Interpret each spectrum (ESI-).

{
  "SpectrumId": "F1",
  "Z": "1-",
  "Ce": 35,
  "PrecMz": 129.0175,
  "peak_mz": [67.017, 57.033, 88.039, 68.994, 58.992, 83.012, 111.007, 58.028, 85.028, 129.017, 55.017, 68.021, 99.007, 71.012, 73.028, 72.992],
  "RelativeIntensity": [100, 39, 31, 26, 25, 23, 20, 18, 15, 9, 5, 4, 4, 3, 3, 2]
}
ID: Neutral losses: H2O to 111.007, CO2 to 85.028, CH2O2 to 83.012. Eluted at 8.1 min.

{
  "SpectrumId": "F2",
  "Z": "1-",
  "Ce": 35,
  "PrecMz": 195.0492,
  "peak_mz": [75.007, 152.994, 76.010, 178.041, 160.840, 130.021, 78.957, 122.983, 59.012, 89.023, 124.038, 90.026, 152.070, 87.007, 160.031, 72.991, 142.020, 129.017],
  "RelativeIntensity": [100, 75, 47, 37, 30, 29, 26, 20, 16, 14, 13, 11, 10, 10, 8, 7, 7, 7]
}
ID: Composition C6H11O7-; not identified further. A better scan would help confirm this. Much of the strong signal is not assigned to this ion. Eluted at 7.2 min.

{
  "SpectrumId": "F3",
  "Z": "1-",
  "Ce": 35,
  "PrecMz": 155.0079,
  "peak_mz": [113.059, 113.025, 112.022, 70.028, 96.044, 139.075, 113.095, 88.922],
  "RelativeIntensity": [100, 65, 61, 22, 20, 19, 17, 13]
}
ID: Tentative composition C5H3N2O4-. A better scan would help confirm this. Much of the strong signal is not assigned to this ion. Eluted at 5.0 min.

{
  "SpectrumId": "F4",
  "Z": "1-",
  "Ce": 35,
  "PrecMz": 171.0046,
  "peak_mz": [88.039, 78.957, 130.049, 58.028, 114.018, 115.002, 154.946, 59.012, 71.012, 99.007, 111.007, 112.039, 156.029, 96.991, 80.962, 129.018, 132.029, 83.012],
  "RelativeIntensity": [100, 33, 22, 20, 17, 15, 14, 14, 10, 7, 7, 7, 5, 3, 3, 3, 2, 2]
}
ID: Composition C3H8O6P-; not identified further. A better scan would help confirm this. Much of the strong signal is not assigned to this ion. Eluted at 8.4 min.

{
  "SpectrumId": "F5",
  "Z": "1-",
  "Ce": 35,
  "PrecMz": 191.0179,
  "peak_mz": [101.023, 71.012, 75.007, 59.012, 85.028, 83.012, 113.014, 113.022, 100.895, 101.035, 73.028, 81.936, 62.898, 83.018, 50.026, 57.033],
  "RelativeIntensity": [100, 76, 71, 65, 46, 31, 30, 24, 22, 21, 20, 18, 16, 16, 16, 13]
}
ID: Composition C6H7O7-; not identified further. A better scan would help confirm this. Much of the strong signal is not assigned to this ion. Eluted at 5.0 min.

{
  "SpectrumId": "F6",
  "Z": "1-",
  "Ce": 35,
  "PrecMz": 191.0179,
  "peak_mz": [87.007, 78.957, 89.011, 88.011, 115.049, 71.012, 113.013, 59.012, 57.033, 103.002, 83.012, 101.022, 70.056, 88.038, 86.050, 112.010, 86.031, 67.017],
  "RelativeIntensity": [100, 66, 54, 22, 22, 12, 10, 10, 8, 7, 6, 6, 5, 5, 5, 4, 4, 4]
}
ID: Composition C6H7O7-; not identified further. A better scan would help confirm this. Much of the strong signal is not assigned to this ion. Eluted at 8.4 min.

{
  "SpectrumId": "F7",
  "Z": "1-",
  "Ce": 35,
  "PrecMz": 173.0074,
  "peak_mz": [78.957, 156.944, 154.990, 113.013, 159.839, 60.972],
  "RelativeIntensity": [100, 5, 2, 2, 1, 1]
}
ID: Tentative composition C6H5O6-. A better scan would help confirm this. Much of the strong signal is not assigned to this ion. The spectrum may be mixed. Eluted at 11.7 min.

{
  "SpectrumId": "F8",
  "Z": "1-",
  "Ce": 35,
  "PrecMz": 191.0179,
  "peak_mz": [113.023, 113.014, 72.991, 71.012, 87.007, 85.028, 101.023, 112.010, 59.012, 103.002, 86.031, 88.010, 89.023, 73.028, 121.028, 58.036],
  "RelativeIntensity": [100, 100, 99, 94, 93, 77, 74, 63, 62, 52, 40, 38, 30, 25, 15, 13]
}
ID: Tentative composition C6H7O7-. Much of the strong signal is not assigned to this ion. Eluted at 7.8 min.

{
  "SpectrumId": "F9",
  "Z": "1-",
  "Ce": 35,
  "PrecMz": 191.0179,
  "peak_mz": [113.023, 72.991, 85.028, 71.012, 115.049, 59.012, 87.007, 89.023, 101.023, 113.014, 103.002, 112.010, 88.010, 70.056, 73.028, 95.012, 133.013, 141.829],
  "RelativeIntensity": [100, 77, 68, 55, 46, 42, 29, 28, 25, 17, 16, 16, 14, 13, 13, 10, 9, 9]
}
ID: Tentative composition C6H7O7-. Much of the strong signal is not assigned to this ion. Eluted at 8.8 min.

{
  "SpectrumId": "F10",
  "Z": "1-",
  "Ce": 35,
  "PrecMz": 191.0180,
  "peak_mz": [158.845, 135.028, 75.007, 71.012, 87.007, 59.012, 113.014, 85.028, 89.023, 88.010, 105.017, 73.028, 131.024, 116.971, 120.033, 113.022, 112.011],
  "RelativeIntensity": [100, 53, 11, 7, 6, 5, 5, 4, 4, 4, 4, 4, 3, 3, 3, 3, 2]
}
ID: Tentative composition C6H7O7-. A better scan would help confirm this. Much of the strong signal is not assigned to this ion. Eluted at 6.5 min.

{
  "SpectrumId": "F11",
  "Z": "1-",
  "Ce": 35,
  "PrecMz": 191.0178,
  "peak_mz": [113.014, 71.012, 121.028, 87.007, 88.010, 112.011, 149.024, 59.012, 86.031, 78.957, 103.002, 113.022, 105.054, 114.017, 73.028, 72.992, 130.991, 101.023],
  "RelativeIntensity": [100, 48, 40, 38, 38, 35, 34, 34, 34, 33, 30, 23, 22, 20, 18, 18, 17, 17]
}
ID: Tentative composition C6H7O7-. Much of the strong signal is not assigned to this ion. Eluted at 7.4 min.

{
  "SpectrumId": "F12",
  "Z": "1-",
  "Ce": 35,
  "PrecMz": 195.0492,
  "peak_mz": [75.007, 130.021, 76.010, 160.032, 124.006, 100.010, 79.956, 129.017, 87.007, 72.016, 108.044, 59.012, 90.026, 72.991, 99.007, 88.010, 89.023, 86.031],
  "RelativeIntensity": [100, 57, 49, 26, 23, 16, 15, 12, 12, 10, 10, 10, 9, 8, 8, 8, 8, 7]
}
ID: Composition C6H11O7-; not identified further. Much of the strong signal is not assigned to this ion. Eluted at 7.7 min.

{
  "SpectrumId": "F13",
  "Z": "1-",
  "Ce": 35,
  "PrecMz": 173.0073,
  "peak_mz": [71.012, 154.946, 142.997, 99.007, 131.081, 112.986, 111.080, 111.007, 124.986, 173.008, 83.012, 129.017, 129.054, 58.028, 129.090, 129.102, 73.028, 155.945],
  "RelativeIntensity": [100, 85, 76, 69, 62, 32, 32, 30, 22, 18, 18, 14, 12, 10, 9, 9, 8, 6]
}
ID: Composition C6H5O6-; not identified further. A better scan would help confirm this. Much of the strong signal is not assigned to this ion. Eluted at 6.8 min.

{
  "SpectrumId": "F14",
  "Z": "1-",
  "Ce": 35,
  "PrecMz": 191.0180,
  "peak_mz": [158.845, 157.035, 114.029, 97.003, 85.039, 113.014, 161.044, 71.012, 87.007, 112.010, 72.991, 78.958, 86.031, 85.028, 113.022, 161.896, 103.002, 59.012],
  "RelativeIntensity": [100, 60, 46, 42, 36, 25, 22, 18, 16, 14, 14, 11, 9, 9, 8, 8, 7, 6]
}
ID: Composition C6H7O7-; not identified further. A better scan would help confirm this. Much of the strong signal is not assigned to this ion. Eluted at 7.0 min.

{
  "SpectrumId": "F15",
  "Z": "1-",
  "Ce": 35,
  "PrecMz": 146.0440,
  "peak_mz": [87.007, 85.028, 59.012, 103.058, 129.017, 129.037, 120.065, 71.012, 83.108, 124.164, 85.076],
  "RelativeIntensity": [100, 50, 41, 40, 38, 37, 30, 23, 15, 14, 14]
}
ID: Ion C5H8NO4-, likely [M-H]- of C5H9NO4; structure open. Much of the strong signal is not assigned to this ion. Eluted at 10.0 min.

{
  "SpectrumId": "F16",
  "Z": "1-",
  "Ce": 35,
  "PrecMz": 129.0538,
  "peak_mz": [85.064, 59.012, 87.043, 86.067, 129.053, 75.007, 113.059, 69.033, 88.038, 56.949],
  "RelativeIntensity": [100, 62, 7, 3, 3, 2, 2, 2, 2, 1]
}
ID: Ion C6H9O3-, likely [M-H]- of C6H10O3; structure open. Eluted at 2.0 min.

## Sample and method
Source: Mus musculus
Instrument: Thermo Q Exactive Orbitrap
Health: normal pregnancy (euglycemic)
Genotype: wild type dam
Time: embryonic day 10
Treatment: 13C-glucose infusion of dam for 3 hours
Material: fetal brain
Run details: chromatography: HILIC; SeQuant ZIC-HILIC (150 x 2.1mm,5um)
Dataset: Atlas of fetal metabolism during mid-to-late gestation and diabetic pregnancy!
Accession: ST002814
